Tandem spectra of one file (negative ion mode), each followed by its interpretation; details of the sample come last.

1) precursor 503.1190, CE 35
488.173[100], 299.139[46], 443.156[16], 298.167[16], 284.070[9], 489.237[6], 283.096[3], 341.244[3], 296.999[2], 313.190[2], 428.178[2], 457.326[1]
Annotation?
Best ion formula, uncertain: C24H23O12-. A better scan would help confirm this. Some main peaks are unassigned, so the spectrum may be mixed. tR 51.5 min.

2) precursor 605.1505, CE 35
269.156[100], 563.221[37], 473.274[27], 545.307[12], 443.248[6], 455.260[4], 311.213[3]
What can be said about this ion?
Best ion formula, uncertain: C28H29O15-. A better scan would help confirm this. tR 51.8 min.

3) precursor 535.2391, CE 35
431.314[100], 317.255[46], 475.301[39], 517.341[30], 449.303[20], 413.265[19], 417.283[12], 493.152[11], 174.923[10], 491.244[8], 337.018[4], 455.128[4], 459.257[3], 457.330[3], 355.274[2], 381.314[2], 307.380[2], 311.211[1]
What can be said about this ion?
Best ion formula, uncertain: C24H39O13-. A better scan would help confirm this. Some main peaks are unassigned, so the spectrum may be mixed. tR 51.9 min.

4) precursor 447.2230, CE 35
315.165[100] "C12H27O9-", 148.961[33], 191.018[18], 160.877[14], 293.150[11], 178.984[10] "C4H3O8-", 233.074[8], 142.932[6], 131.056[6], 251.045[5], 243.128[4], 220.804[4], 297.140[3], 311.374[3], 339.202[2], 279.210[2], 166.955[2], 267.187[1]
Best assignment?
Best ion formula, uncertain: C21H35O10-. A better scan would help confirm this. Estimated probability 0.69. tR 52.1 min.
Candidates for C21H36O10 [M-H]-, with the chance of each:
  CC1(C)C2CCC1(C)C(OC1OC(COC3OCC(O)(CO)C3O)C(O)C(O)C1O)C2 0.10
  CC1(C)C2CCC(COC3OC(COC4OCC(O)(CO)C4O)C(O)C(O)C3O)C1C2 0.05
  Linalyl beta-vicianoside, C=CC(C)(CCC=C(C)C)OC1OC(COC2OCC(O)C(O)C2O)C(O)C(O)C1O 0.04
  not listed 0.81

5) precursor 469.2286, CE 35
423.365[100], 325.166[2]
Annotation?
Ion formula C20H37O12-; adduct and structure open. Another ion of the same compound would help confirm this. Some main peaks are unassigned, so the spectrum may be mixed. tR 52.3 min.

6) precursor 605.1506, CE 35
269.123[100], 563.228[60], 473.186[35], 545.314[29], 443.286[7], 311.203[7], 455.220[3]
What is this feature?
Best ion formula, uncertain: C28H29O15-. A better scan would help confirm this. tR 52.3 min.

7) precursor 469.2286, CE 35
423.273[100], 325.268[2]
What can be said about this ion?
Ion formula C20H37O12-; adduct and structure open. Another ion of the same compound would help confirm this. Some main peaks are unassigned, so the spectrum may be mixed. tR 52.3 min.

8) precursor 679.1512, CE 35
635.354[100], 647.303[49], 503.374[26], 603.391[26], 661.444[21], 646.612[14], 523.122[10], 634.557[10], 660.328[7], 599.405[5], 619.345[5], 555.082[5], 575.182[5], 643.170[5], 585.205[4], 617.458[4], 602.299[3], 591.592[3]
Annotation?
Best ion formula, uncertain: C30H31O18-. Some main peaks are unassigned, so the spectrum may be mixed. tR 52.5 min.

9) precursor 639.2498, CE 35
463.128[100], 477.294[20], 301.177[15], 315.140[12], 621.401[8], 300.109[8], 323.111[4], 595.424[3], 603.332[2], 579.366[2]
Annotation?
Tentative formulas, best first: C35H38F3N2O4S- (score 1.00, explains 78%). Top candidate: [M-H]- of C35H39F3N2O4S. The spectrum may be mixed. tR 52.6 min.

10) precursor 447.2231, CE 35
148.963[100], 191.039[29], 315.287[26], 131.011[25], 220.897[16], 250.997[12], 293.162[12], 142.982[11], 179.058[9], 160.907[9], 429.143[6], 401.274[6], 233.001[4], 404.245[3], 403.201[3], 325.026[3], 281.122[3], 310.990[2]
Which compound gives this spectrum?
Best ion formula, uncertain: C21H35O10-. Some main peaks are unassigned, so the spectrum may be mixed. tR 52.9 min.

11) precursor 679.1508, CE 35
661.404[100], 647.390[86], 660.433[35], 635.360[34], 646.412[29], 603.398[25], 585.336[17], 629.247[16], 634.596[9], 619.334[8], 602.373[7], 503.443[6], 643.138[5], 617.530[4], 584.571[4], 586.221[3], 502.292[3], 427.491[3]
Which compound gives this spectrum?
Best ion formula, uncertain: C30H31O18-. Some main peaks are unassigned, so the spectrum may be mixed. tR 53.2 min.

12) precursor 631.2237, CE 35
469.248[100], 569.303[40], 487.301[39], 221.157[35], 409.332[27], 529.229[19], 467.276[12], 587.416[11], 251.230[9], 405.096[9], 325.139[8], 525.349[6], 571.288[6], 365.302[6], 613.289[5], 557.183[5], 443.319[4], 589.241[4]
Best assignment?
Best ion formula, uncertain: C28H39O16-. A better scan would help confirm this. tR 53.2 min.

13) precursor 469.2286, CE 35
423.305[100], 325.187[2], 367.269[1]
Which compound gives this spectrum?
Best ion formula, uncertain: C20H37O12-. Another ion of the same compound would help confirm this. Some main peaks are unassigned, so the spectrum may be mixed. tR 53.3 min.

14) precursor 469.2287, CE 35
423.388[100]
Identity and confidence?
Best ion formula, uncertain: C20H37O12-. Another ion of the same compound would help confirm this. Some main peaks are unassigned, so the spectrum may be mixed. tR 53.3 min.

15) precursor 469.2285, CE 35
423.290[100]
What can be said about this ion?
Best ion formula, uncertain: C20H37O12-. Another ion of the same compound would help confirm this. Some main peaks are unassigned, so the spectrum may be mixed. tR 53.3 min.

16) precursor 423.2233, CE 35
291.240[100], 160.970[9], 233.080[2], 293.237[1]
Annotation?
Best ion formula, uncertain: C19H35O10-. A better scan would help confirm this. Some main peaks are unassigned, so the spectrum may be mixed. tR 53.4 min.

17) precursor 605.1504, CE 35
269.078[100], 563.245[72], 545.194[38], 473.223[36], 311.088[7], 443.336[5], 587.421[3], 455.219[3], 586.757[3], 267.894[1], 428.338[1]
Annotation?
Best ion formula, uncertain: C28H29O15-. A better scan would help confirm this. Some main peaks are unassigned, so the spectrum may be mixed. tR 53.6 min.

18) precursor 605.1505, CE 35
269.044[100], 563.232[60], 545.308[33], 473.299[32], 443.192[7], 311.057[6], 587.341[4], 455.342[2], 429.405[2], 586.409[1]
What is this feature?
Best ion formula, uncertain: C28H29O15-. Some main peaks are unassigned, so the spectrum may be mixed. tR 54.5 min.

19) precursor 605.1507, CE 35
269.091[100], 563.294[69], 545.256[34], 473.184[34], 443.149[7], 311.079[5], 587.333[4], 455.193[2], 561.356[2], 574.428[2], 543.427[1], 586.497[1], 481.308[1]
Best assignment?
Best ion formula, uncertain: C28H29O15-. A better scan would help confirm this. Some main peaks are unassigned, so the spectrum may be mixed. tR 54.8 min.

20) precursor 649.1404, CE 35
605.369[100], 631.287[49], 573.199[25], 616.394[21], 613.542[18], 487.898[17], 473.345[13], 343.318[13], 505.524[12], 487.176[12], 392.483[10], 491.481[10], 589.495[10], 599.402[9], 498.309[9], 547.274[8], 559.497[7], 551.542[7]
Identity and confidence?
Best ion formula, uncertain: C29H29O17-. Some main peaks are unassigned, so the spectrum may be mixed. tR 55.5 min.

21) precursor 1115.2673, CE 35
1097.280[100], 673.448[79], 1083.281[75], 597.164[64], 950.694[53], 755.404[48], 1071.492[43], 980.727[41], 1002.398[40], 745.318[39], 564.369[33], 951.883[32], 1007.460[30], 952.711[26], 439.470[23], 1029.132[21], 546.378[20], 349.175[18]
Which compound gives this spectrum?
Best ion formula, uncertain: C54H51O26-. Some main peaks are unassigned, so the spectrum may be mixed. tR 55.5 min.

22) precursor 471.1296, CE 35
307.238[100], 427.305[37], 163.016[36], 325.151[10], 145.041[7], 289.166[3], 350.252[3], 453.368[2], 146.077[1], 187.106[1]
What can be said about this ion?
Ion formula C24H23O10-; adduct and structure open. A better scan would help confirm this. Some main peaks are unassigned, so the spectrum may be mixed. tR 56.1 min.

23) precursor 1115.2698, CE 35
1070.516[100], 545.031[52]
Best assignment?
Best ion formula, uncertain: C54H51O26-. A better scan would help confirm this. Some main peaks are unassigned, so the spectrum may be mixed. tR 56.1 min.

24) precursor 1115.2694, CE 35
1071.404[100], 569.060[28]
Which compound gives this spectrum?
Best ion formula, uncertain: C54H51O26-. A better scan would help confirm this. Some main peaks are unassigned, so the spectrum may be mixed. tR 56.1 min.

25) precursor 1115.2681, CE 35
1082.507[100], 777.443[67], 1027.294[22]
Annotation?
Best ion formula, uncertain: C54H51O26-. A better scan would help confirm this. Some main peaks are unassigned, so the spectrum may be mixed. tR 56.1 min.

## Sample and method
Listed for the study as a whole: Petroselinum crispum, blank sample
Instrument: LTQ-FT (Thermo Fisher Scientific)
Sample: treatment: cultivation shelf grown, 15N labeled; cultivar: Paramount; tissue: shoot; organism: Petroselinum crispum
Data set: LC-MS analysis of parsley
Repository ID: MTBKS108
